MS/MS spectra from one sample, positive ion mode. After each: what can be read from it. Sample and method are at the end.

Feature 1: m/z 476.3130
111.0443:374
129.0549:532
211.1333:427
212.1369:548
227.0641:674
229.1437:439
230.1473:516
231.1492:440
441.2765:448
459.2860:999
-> Ion formula probably C24H44NO8+. What was isolated is the M+2 isotope of that ion. Retention time: 4.9 min.

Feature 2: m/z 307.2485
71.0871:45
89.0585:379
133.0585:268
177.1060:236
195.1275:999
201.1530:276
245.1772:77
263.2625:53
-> Ion formula probably C16H35O5+. Much of the strong signal is not assigned to this ion. Retention time: 4.9 min.

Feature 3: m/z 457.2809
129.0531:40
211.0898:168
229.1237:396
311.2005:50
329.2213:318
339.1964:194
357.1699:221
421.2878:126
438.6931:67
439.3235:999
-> Ion formula probably C24H41O8+. A better scan would help confirm this. Much of the strong signal is not assigned to this ion. Retention time: 4.9 min.

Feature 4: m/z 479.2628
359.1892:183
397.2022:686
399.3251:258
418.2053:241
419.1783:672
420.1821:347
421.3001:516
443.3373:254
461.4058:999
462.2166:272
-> Ion formula probably C24H40NaO8+. Another ion of the same compound would help confirm this. Much of the strong signal is not assigned to this ion. Retention time: 4.9 min.

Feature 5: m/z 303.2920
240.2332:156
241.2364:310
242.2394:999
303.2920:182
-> Ion formula probably C17H37N2O2+. What was isolated is the M+2 isotope of that ion. Retention time: 5.0 min.

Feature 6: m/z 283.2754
101.1076:51 C5H13N2+
214.2168:42 C13H28NO+ (loss of C4H7N)
240.2329:786 C15H30NO+ (loss of C2H5N)
254.2486:823 C16H32NO+ (loss of CH3N)
283.2752:999 precursor
-> Ion C17H35N2O+, likely [M+H]+ of C17H34N2O; structure open. Retention time: 5.0 min.
Chance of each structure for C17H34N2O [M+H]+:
- 1-(1,4-diazepan-1-yl)dodecan-1-one, CCCCCCCCCCCC(=O)N1CCCNCC1, p=0.10
- N-methyl-N-pyrrolidin-3-yldodecanamide, CCCCCCCCCCCC(=O)N(C)C1CCNC1, p=0.04
- not listed, p=0.86

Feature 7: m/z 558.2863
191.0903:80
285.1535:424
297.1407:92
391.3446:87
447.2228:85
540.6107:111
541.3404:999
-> Ion formula C34H40NO6+; adduct and structure open. A better scan would help confirm this. Much of the strong signal is not assigned to this ion. Retention time: 5.3 min.

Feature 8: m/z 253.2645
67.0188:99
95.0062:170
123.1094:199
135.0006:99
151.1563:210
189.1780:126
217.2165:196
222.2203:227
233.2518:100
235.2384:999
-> Ion formula C16H33N2+; adduct and structure open. Another ion of the same compound would help confirm this. Much of the strong signal is not assigned to this ion. Retention time: 5.3 min.

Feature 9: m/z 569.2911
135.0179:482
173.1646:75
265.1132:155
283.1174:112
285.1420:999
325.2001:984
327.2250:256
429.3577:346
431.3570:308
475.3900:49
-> Ion formula probably C36H41O6+. A better scan would help confirm this. Much of the strong signal is not assigned to this ion. Retention time: 5.3 min.

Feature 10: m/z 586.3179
133.0651:157 C9H9O+
135.0807:999 C9H11O+
173.0965:110 C12H13O+
191.1071:52 C12H15O2+
285.1492:476 C18H21O3+
325.1805:460 C21H25O3+
419.2222:96 C27H31O4+
569.2910:632 C36H41O6+ (loss of NH3)
-> Tentatively CC(C)(c1ccc(O)cc1)c1ccc(OCC(O)COc2ccc(C(C)(C)c3ccc(OCC4CO4)cc3)cc2)cc1 or a related isomer (C36H40O6, [M+NH4]+). Likely class: Benzene and substituted derivatives. Retention time: 5.4 min.
Chance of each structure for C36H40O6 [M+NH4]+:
- CC(C)(c1ccc(O)cc1)c1ccc(OCC(O)COc2ccc(C(C)(C)c3ccc(OCC4CO4)cc3)cc2)cc1, p=0.39
- CC1(C)c2ccc(cc2)OCC(O)COc2ccc(cc2)C(C)(C)c2ccc(cc2)OCC(O)COc2ccc1cc2, p=0.32
- not listed, p=0.29

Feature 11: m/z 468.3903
97.1015:45 C7H13+
113.1327:44 C8H17+
117.0916:50 C6H13O2+
133.0861:999
169.1958:57 C12H25+
177.1123:289
195.1223:80 C8H19O5+
257.2477:58 C16H33O2+
283.1758:213 C12H27O7+
451.3631:101 C24H51O7+ (loss of NH3)
-> Tentatively Hexaethylene glycol monododecyl ether, CCCCCCCCCCCCOCCOCCOCCOCCOCCOCCO or a related isomer (C24H50O7, [M+NH4]+). Retention time: 5.5 min.
Chance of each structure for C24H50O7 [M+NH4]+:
- Hexaethylene glycol monododecyl ether, CCCCCCCCCCCCOCCOCCOCCOCCOCCOCCO, p=0.34
- not listed, p=0.66

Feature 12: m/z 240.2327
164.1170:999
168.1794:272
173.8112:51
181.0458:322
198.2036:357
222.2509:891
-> Ion formula probably C15H30NO+. Much of the strong signal is not assigned to this ion. Retention time: 5.5 min.

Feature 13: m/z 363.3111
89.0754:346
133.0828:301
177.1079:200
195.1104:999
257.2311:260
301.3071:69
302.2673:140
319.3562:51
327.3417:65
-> Ion formula C20H43O5+; adduct and structure open. A better scan would help confirm this. Much of the strong signal is not assigned to this ion. Retention time: 5.5 min.

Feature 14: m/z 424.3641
99.1170:49 C7H15+
133.0862:999
151.0968:114 C6H15O4+
177.1122:201
195.1230:48 C8H19O5+
239.1497:290 C10H23O6+
339.1573:46
407.3344:96
-> [M+NH4]+ of C22H46O6; probably Laureth-5, CCCCCCCCCCCCOCCOCCOCCOCCOCCO or a near isomer. Likely class: Organooxygen compounds. Retention time: 5.5 min.
Chance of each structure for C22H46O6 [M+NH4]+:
- Laureth-5, CCCCCCCCCCCCOCCOCCOCCOCCOCCO, p=0.75
- not listed, p=0.25

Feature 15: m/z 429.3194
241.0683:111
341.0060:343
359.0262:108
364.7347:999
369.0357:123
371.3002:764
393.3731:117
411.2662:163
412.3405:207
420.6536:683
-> Ion formula C22H46NaO6+; adduct and structure open. Another ion of the same compound would help confirm this. Much of the strong signal is not assigned to this ion. Retention time: 5.6 min.

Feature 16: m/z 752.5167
121.0649:171 C8H9O+
131.0705:91 C6H11O3+
133.0862:999 C6H13O3+
147.0807:139 C10H11O+
165.0913:205 C10H13O2+
177.1125:254 C8H17O4+
209.1174:91 C12H17O3+
233.1905:573 C16H25O+
259.2063:81 C18H27O+
277.2168:788 C18H29O2+
-> Tentatively CC(C)(C)CC(C)(C)c1ccc(OCCOCCOCCOCCOCCOCCOCCOCCOCCOCCOCCOCCO)cc1 or a related isomer (C38H70O13, [M+NH4]+). Retention time: 5.6 min.
Chance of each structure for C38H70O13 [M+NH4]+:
- CC(C)(C)CC(C)(C)c1ccc(OCCOCCOCCOCCOCCOCCOCCOCCOCCOCCOCCOCCO)cc1, p=0.42
- CCCCCCCCc1ccc(OCCOCCOCCOCCOCCOCCOCCOCCOCCOCCOCCOCCO)cc1, p=0.17
- not listed, p=0.41

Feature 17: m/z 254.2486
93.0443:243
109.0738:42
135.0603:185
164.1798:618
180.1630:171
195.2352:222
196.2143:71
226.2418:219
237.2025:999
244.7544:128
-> Ion formula probably C16H32NO+. A better scan would help confirm this. Much of the strong signal is not assigned to this ion. Retention time: 5.7 min.

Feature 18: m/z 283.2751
101.1074:54 C5H13N2+
214.2167:54 C13H28NO+ (loss of C4H7N)
240.2328:799 C15H30NO+ (loss of C2H5N)
254.2486:999 C16H32NO+ (loss of CH3N)
283.2752:387 precursor
-> Ion C17H35N2O+, likely [M+H]+ of C17H34N2O; structure open. Retention time: 5.7 min.
Chance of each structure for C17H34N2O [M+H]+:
- 1-(1,4-diazepan-1-yl)dodecan-1-one, CCCCCCCCCCCC(=O)N1CCCNCC1, p=0.10
- N-methyl-N-pyrrolidin-3-yldodecanamide, CCCCCCCCCCCC(=O)N(C)C1CCNC1, p=0.04
- not listed, p=0.86

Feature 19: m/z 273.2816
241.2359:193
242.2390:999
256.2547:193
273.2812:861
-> Precursor loses NH3 to 256.2547, CH5N to 242.2390. Retention time: 5.7 min.

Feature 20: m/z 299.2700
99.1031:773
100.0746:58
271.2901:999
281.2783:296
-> Ion formula C17H35N2O2+; adduct and structure open. A better scan would help confirm this. Much of the strong signal is not assigned to this ion. Retention time: 5.7 min.

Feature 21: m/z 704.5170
117.0911:174 C6H13O2+
131.0701:43 C6H11O3+
133.0861:999 C6H13O3+
141.1631:59
177.1125:337 C8H17O4+
-> Tentatively CCCCCCCCCCOCCOCCOCCOCCOCCOCCOCCOCCOCCOCCOCCOCCO or a related isomer (C34H70O13, [M+NH4]+). Likely class: Organooxygen compounds. Retention time: 5.7 min.
Chance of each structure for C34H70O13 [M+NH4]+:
- CCCCCCCCCCOCCOCCOCCOCCOCCOCCOCCOCCOCCOCCOCCOCCO, p=0.54
- not listed, p=0.46

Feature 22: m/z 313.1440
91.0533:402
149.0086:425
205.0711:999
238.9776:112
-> Ion formula C19H21O4+; adduct and structure open. A better scan would help confirm this. Much of the strong signal is not assigned to this ion. Retention time: 5.8 min.

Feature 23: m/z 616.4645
117.0912:135 C6H13O2+
133.0862:999 C6H13O3+
141.1640:84 C10H21+
177.1126:289 C8H17O4+
185.1907:44 C12H25O+
229.2166:68 C14H29O2+
273.2426:43 C16H33O3+
-> Tentatively CCCCCCCCCCOCCOCCOCCOCCOCCOCCOCCOCCOCCOCCO or a related isomer (C30H62O11, [M+NH4]+). Likely class: Organooxygen compounds. Retention time: 5.9 min.
Chance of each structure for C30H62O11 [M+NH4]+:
- CCCCCCCCCCOCCOCCOCCOCCOCCOCCOCCOCCOCCOCCO, p=0.59
- not listed, p=0.41

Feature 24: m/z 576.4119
121.0651:216 C8H9O+
133.0863:999 C6H13O3+
147.0809:108 C10H11O+
165.0915:362 C10H13O2+
177.1126:297 C8H17O4+
209.1178:168 C12H17O3+
233.1906:409 C16H25O+
277.2169:839 C18H29O2+
321.2430:99
447.2601:131 C22H39O9+
-> [M+NH4]+ of C30H54O9; best candidate, uncertain: Anapoe-X-114, CC(C)(C)CC(C)(C)c1ccc(OCCOCCOCCOCCOCCOCCOCCOCCO)cc1. Retention time: 5.9 min.
Chance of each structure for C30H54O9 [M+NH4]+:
- Anapoe-X-114, CC(C)(C)CC(C)(C)c1ccc(OCCOCCOCCOCCOCCOCCOCCOCCO)cc1, p=0.61
- not listed, p=0.39

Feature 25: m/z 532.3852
121.0651:258 C8H9O+
133.0863:999
165.0915:457 C10H13O2+
177.1127:316
209.1178:242 C12H17O3+
233.1907:378 C16H25O+ (*CCOc1ccc(C(C)(C)CC(C)(C)C)cc1)
277.2170:755 C18H29O2+ (*CCOCCOc1ccc(C(C)(C)CC(C)(C)C)cc1)
403.2337:316 C20H35O8+ (*c1ccc(OCCOCCOCCOCCOCCOCCOCCO)cc1)
515.3602:123 C28H51O8+ (loss of NH3)
532.3914:222 precursor
-> Likely CC(C)(C)CC(C)(C)c1ccc(OCCOCCOCCOCCOCCOCCOCCO)cc1 (C28H50O8, [M+NH4]+). Likely class: Benzene and substituted derivatives. Retention time: 6.0 min.
Chance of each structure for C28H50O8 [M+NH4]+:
- CC(C)(C)CC(C)(C)c1ccc(OCCOCCOCCOCCOCCOCCOCCO)cc1, p=0.74
- not listed, p=0.26

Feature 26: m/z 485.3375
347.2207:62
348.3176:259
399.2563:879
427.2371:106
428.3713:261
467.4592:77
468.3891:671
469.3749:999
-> Ion formula probably C29H45N2O4+. A better scan would help confirm this. Much of the strong signal is not assigned to this ion. Retention time: 6.1 min.

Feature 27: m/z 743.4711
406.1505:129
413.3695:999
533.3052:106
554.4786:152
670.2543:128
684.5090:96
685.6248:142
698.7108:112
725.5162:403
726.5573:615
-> Ion formula probably C38H67N2O12+. Another ion of the same compound would help confirm this. Retention time: 6.1 min.

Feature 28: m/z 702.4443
101.0600:198 C5H9O2+
111.0444:659 C6H7O2+
129.0550:815 C6H9O3+
141.0914:182 C8H13O2+
147.0657:235 C6H11O4+
211.1335:999 C12H19O3+
229.1442:890 C12H21O4+
339.1812:211 C18H27O6+
439.2701:233 C24H39O7+
457.2808:201 C24H41O8+
-> Ion C36H64NO12+, likely [M+NH4]+ of C36H60O12; structure open. Retention time: 6.1 min.

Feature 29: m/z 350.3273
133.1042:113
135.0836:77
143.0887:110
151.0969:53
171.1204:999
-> Ion formula probably C19H44NO4+. Another ion of the same compound would help confirm this. Much of the strong signal is not assigned to this ion. Retention time: 6.2 min.

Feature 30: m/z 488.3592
121.0652:366 C8H9O+
133.0864:999
165.0916:652 C10H13O2+
177.1127:350
209.1180:304 C12H17O3+
233.1908:341 C16H25O+ (*CCOc1ccc(C(C)(C)CC(C)(C)C)cc1)
277.2171:733
359.2074:761 C18H31O7+ (*c1ccc(OCCOCCOCCOCCOCCOCCO)cc1)
471.3329:194 C26H47O7+ (loss of NH3)
488.3654:940
-> Likely CC(C)(C)CC(C)(C)c1ccc(OCCOCCOCCOCCOCCOCCO)cc1 (C26H46O7, [M+NH4]+). Likely class: Benzene and substituted derivatives. Retention time: 6.2 min.
Chance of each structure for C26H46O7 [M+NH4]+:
- CC(C)(C)CC(C)(C)c1ccc(OCCOCCOCCOCCOCCOCCO)cc1, p=0.73
- not listed, p=0.27

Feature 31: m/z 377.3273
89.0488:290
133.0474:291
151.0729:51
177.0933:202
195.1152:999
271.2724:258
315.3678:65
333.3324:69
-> Ion formula C21H45O5+; adduct and structure open. A better scan would help confirm this. Much of the strong signal is not assigned to this ion. Retention time: 6.2 min.

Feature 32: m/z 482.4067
97.1014:53 C7H13+
117.0911:49 C6H13O2+
133.0862:999
177.1125:280
195.1228:57 C8H19O5+
239.1495:62 C10H23O6+
271.2638:55
283.1757:175 C12H27O7+
465.3790:69 C25H53O7+ (loss of NH3)
-> Ion C25H56NO7+, likely [M+NH4]+ of C25H52O7; structure open. Retention time: 6.3 min.
Chance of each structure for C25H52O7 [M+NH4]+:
- CCCCCCCCCCCCCOCCOCCOCCOCCOCCOCCO, p=0.15
- CCCCCCCCCCCC(C)OCCOCCOCCOCCOCCOCCO (in silico), p=0.08
- not listed, p=0.77

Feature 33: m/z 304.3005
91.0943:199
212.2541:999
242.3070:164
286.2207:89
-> Ion formula C21H38N+; adduct and structure open. A better scan would help confirm this. Much of the strong signal is not assigned to this ion. Retention time: 6.3 min.

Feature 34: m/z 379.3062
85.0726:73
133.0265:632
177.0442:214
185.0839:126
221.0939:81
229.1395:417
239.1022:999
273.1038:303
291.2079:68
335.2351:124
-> Ion formula C20H43O6+; adduct and structure open. A better scan would help confirm this. Much of the strong signal is not assigned to this ion. Retention time: 6.4 min.

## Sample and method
Organism: Homo sapiens
Acquired on: LTQ Orbitrap Velos
Preparation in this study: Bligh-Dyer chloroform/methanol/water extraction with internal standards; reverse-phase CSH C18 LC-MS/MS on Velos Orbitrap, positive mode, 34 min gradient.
Sample: treatment: viral protein NSP5 C145A mutant plasmid; material: cells; time: 48 h; strain: HEK293T
Dataset: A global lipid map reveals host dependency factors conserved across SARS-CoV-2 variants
